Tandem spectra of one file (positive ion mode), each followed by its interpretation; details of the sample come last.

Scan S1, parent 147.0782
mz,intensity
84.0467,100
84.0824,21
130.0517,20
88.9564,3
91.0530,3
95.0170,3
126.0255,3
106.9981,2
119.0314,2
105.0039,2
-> Mass differences fit NH3 to 130.0517. By mass alone: 84.0824 C5H10N+. tR 0.3 min.

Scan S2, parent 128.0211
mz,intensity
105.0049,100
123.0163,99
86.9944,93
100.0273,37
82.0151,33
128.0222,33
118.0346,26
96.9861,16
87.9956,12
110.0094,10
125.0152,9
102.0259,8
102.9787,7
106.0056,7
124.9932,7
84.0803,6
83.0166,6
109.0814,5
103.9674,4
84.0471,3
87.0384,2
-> Mass differences fit CO to 100.0273, CH2O2 to 82.0151. tR 0.3 min.

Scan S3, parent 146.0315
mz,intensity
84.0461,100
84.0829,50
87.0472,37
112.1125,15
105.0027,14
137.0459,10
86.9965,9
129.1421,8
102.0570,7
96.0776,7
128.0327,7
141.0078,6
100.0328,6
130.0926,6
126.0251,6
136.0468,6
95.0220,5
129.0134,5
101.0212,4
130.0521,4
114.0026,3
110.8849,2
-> Not annotated. tR 0.3 min.

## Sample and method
Sample origin: Mus musculus
Mass spectrometer: maXis
Study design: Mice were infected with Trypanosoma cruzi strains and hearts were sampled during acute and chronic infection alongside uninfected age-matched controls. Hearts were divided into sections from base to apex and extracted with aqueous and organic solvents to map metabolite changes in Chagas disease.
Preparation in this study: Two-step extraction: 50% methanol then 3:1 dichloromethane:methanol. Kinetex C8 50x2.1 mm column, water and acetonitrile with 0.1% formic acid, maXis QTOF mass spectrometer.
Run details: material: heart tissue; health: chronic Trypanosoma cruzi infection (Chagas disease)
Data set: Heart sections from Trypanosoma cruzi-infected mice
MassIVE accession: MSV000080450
